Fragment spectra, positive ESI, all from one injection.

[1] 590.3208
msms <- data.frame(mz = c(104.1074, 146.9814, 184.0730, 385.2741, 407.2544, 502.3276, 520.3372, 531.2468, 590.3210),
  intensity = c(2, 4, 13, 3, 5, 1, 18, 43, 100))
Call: Likely the lipid LPC 22:6 (C30H50NO7P, [M+Na]+). (p = 0.73). Elutes at 1.2 min.
Fragment ions: 146.9814 C2H5NaO4P+; 385.2741 C25H37O3+; 531.2468 C27H41NaO7P+ (C3H9N lost); 590.3210 precursor

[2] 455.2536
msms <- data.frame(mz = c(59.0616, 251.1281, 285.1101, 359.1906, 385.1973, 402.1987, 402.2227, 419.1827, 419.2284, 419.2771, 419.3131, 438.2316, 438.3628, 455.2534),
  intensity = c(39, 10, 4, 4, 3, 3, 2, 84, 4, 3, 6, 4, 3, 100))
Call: Tentative composition C26H35N2O5+. Another ion of the same compound would help confirm this. Elutes at 1.0 min.

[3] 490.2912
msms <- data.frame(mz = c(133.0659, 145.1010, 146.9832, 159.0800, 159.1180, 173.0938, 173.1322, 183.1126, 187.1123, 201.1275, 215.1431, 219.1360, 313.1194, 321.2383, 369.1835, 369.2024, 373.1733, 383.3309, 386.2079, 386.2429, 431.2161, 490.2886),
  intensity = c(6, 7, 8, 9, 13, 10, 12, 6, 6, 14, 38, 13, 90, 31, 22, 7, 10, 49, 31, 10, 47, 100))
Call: Tentative composition C22H46NNaO7P+. A better scan would help confirm this. (p = 0.72). Elutes at 1.1 min.
Fragment ions: 145.1010 C11H13+; 146.9832 C4H4O4P+; 159.0800 C11H11O+; 173.1322 C13H17+; 187.1123 C13H15O+; 201.1275 C14H17O+; 215.1431 C15H19O+; 321.2383 C18H34NaO3+ (C4H12NO4P lost); 369.2024 C16H34O7P+ (C6H12NNa lost); 373.1733 C16H31NaO6P+ (C6H15NO lost); 431.2161 C19H37NaO7P+ (C3H9N lost); 490.2886 precursor

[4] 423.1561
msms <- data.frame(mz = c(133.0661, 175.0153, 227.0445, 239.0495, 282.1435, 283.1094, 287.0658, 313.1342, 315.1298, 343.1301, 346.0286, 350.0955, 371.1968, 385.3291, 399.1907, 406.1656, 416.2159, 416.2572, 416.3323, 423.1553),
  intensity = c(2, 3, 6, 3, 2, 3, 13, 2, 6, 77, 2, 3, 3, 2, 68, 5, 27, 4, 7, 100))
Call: Composition C23H28KO5+; not identified further. Another ion of the same compound would help confirm this. Elutes at 1.0 min.

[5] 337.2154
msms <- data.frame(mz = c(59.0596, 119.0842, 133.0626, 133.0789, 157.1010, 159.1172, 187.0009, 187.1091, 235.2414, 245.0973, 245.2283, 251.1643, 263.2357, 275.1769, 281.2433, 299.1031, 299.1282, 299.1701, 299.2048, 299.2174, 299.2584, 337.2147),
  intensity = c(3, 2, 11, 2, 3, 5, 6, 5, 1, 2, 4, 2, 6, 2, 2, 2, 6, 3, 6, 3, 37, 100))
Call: Small ions: 159.1172 C12H15+, 157.1010 C12H13+, 59.0596 C2H7N2+. No formula scored well. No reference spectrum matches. Elutes at 1.0 min.

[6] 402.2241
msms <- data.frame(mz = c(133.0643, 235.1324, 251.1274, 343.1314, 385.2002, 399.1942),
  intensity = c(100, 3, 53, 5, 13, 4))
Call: Tentative composition C23H32NO5+. (p = 0.67). Elutes at 1.0 min.
Fragment ions: 133.0643 C9H9O+; 251.1274 C14H19O4+ (C9H13NO lost); 385.2002 C23H29O5+ (NH3 lost)

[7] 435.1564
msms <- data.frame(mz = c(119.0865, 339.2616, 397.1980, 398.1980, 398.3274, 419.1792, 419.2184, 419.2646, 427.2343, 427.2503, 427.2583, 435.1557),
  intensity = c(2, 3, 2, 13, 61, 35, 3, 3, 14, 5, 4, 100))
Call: Tentative composition C24H28KO5+. Another ion of the same compound would help confirm this. Some main peaks are unassigned, so the spectrum may be mixed. Elutes at 1.1 min.

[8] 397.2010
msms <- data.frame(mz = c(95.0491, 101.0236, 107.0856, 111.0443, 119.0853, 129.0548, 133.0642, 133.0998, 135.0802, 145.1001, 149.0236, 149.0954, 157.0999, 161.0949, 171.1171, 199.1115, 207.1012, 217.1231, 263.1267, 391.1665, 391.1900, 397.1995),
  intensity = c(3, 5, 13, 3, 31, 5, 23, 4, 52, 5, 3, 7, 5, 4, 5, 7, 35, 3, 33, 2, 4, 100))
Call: Tentative composition C24H29O5+. (p = 0.58). Elutes at 1.1 min.
Fragment ions: 95.0491 C6H7O+; 101.0236 C4H5O3+; 107.0856 C8H11+; 111.0443 C6H7O2+; 119.0853 C9H11+; 129.0548 C6H9O3+; 133.0642 C9H9O+; 133.0998 C10H13+; 135.0802 C9H11O+; 145.1001 C11H13+; 149.0236 C8H5O3+; 149.0954 C10H13O+; 157.0999 C12H13+; 161.0949 C11H13O+; 171.1171 C13H15+; 199.1115 C14H15O+ (C10H14O4 lost); 207.1012 C12H15O3+ (C12H14O2 lost); 217.1231 C14H17O2+ (C10H12O3 lost); 263.1267 C15H19O4+ (C9H10O lost); 397.1995 precursor
Candidates for C24H30O6 [M+H-H2O]+, with the chance of each: Dimethyldibenzylidene sorbitol, Cc1ccc(C2OC3COC(c4ccc(C)c(C)c4)OC3C(C(O)CO)O2)cc1C (10%); Cc1cc(C)cc(C2OC3COC(c4cc(C)cc(C)c4)OC3C(C(O)CO)O2)c1 (3%); something else (87%)

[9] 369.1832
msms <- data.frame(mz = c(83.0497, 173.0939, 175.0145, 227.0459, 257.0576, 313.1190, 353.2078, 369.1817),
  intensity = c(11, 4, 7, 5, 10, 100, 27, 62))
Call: Tentative composition C21H25N2O4+. (p = 0.73). Elutes at 0.8 min.
Fragment ions: 83.0497 C5H7O+; 227.0459 C12H7N2O3+ (C9H18O lost); 313.1190 C17H17N2O4+ (C4H8 lost); 369.1817 precursor

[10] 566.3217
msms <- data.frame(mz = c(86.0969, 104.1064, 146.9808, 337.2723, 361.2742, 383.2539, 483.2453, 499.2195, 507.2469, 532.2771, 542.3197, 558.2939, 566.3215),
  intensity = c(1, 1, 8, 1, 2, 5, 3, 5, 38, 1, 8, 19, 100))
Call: C28H50NNaO7P+; most likely C28H50NO7P as [M+Na]+. No structure assigned. Class: Glycerophospholipids. (p = 0.98). Elutes at 1.2 min.
Fragment ions: 146.9808 C2H5NaO4P+; 361.2742 C23H37O3+; 483.2453 C23H41NaO7P+ (C5H9N lost); 507.2469 C25H41NaO7P+ (C3H9N lost); 566.3215 precursor

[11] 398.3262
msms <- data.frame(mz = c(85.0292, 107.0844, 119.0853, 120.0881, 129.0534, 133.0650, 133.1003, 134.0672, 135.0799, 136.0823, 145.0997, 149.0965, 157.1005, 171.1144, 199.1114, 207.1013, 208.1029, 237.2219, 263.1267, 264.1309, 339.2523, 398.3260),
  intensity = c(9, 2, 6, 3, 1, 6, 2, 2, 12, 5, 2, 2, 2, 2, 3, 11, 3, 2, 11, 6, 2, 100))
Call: Tentative composition C23H44NO4+. (p = 0.57). Elutes at 1.1 min.
Fragment ions: 85.0292 C4H5O2+; 107.0844 C8H11+; 119.0853 C9H11+; 129.0534 C6H9O3+; 133.0650 C9H9O+; 133.1003 C10H13+; 135.0799 C9H11O+; 149.0965 C10H13O+; 157.1005 C12H13+; 199.1114 C14H15O+ (C9H29NO3 lost); 207.1013 C12H15O3+ (C11H29NO lost); 237.2219 C16H29O+ (C7H15NO3 lost); 339.2523 C20H35O4+ (C3H9N lost); 398.3260 precursor

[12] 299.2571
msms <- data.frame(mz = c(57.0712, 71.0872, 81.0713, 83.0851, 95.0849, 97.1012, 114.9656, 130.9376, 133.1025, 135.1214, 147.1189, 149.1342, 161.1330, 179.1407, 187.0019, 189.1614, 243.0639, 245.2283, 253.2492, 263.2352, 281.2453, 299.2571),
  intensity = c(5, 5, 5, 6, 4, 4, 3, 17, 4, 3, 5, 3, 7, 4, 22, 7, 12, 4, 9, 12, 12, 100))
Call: Composition C18H35O3+; not identified further. Elutes at 1.0 min.

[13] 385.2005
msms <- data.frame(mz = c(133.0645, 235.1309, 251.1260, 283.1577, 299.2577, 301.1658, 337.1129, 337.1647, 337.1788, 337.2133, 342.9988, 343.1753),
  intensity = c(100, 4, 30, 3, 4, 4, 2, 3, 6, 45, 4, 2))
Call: C23H29O5+; most likely C23H28O5 as [M+H]+. No structure assigned. (p = 0.81). Elutes at 1.0 min.
Fragment ions: 133.0645 C9H9O+; 235.1309 C14H19O3+ (C9H10O2 lost); 251.1260 C14H19O4+ (C9H10O lost); 337.1788 C22H25O3+ (CH4O2 lost)

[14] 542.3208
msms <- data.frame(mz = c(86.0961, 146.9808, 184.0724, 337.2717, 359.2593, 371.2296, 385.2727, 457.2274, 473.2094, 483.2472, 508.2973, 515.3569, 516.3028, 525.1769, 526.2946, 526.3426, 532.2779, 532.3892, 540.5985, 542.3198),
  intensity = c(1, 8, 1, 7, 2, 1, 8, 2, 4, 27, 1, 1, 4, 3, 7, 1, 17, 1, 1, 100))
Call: A weak lead: LPC 18:2, C26H50NO7P, [M+Na]+. (p = 0.58). Elutes at 1.2 min.
Fragment ions: 146.9808 C2H5NaO4P+; 359.2593 C23H35O3+ (C3H15NNaO4P lost); 483.2472 C23H41NaO7P+ (C3H9N lost); 516.3028 C24H48NNaO7P+ (C2H2 lost); 542.3198 precursor

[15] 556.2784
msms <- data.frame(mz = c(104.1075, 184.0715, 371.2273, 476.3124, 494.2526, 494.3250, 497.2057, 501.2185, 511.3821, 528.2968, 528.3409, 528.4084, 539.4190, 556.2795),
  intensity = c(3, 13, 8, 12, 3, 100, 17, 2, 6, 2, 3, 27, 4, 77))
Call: Precursor loses C3H9N to 497.2057, HPO3 to 476.3124. No formula scored well. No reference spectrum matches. Elutes at 1.1 min.

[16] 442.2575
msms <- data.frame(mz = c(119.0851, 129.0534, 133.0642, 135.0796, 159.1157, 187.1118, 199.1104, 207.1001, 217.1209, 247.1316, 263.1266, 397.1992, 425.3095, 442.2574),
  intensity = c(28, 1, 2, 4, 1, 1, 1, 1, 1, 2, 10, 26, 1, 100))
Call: Tentative composition C26H36NO5+. (p = 0.56). Elutes at 0.9 min.
Fragment ions: 119.0851 C9H11+; 133.0642 C9H9O+; 135.0796 C9H11O+; 159.1157 C12H15+; 199.1104 C14H15O+; 207.1001 C12H15O3+; 217.1209 C14H17O2+; 247.1316 C15H19O3+ (C11H17NO2 lost); 263.1266 C15H19O4+ (C11H17NO lost); 397.1992 C24H29O5+ (C2H7N lost); 442.2574 precursor

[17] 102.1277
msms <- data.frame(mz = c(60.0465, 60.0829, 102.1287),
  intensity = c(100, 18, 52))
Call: Tentative composition C6H16N+. Some main peaks are unassigned, so the spectrum may be mixed. Elutes at 1.2 min.

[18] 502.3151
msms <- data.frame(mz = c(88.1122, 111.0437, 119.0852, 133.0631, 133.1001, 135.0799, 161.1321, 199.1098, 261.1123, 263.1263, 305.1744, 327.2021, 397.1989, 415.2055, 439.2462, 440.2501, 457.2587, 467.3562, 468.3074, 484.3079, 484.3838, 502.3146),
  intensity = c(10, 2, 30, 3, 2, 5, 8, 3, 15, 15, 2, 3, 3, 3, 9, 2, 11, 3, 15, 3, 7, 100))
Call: Precursor loses C2H7N to 457.2587. Ranked ion formulas (unconfirmed): C29H44NO6+ (score 0.65, explains 75%); C22H49NO9P+ (score 0.31, explains 78%). Assuming C29H44NO6+: fragment formulas: 484.3079 C29H42NO5+, 457.2587 C27H37O6+, 439.2462 C27H35O5+, 305.1744 C18H25O4+, 263.1263 C15H19O4+, 261.1123 C15H17O4+, 161.1321 C12H17+, 135.0799 C9H11O+, 133.1001 C10H13+, 119.0852 C9H11+, 111.0437 C6H7O2+, 88.1122 C5H14N+. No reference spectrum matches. Elutes at 1.1 min.

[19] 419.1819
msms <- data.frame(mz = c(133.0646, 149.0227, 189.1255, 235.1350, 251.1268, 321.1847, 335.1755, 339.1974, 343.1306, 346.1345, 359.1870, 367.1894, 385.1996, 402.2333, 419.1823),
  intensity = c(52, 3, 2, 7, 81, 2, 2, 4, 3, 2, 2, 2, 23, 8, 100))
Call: C24H28NaO5+; most likely C24H28O5 as [M+Na]+. No structure assigned. Another ion of the same compound would help confirm this. (p = 0.77). Elutes at 1.0 min.
Fragment ions: 133.0646 C9H9O+; 419.1823 precursor

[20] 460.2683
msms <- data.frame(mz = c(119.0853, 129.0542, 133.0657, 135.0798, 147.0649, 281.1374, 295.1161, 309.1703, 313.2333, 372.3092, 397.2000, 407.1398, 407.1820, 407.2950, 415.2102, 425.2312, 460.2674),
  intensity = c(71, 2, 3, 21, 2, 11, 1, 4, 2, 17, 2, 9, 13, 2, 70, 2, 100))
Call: Tentative composition C26H38NO6+. (p = 0.59). Elutes at 1.1 min.
Fragment ions: 119.0853 C9H11+; 133.0657 C9H9O+; 135.0798 C9H11O+; 281.1374 C15H21O5+ (C11H17NO lost); 309.1703 C17H25O5+ (C9H13NO lost); 415.2102 C24H31O6+ (C2H7N lost); 460.2674 precursor

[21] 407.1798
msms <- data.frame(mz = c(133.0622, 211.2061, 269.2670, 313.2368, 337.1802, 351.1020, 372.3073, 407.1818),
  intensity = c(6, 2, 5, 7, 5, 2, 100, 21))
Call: Tentative composition C23H28NaO5+. Another ion of the same compound would help confirm this. Some main peaks are unassigned, so the spectrum may be mixed. Elutes at 1.0 min.

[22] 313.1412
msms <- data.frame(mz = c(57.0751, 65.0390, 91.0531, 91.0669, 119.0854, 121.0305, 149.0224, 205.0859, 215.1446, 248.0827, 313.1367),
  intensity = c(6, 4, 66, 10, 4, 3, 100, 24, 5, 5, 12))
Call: [M+H]+ of C19H20O4; probably Benzyl butyl phthalate, CCCCOC(=O)c1ccccc1C(=O)OCc1ccccc1 or a near isomer. Class: Benzene and substituted derivatives. (p = 0.80). Elutes at 1.1 min.
Fragment ions: 91.0531 C7H7+; 149.0224 C8H5O3+ (C11H16O lost); 205.0859 C12H13O3+ (C7H8O lost)
Candidates for C19H20O4 [M+H]+, with the chance of each: Benzyl butyl phthalate, CCCCOC(=O)c1ccccc1C(=O)OCc1ccccc1 (44%); something else (56%)

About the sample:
Sample origin: Mus musculus
Preparation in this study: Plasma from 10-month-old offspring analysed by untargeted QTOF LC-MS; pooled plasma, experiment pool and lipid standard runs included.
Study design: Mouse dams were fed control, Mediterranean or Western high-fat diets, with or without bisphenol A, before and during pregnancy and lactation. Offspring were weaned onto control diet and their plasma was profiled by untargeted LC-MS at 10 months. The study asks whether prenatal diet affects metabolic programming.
Treatment: maternal control diet plus BPA
Material: plasma
Time: 10 months
Title: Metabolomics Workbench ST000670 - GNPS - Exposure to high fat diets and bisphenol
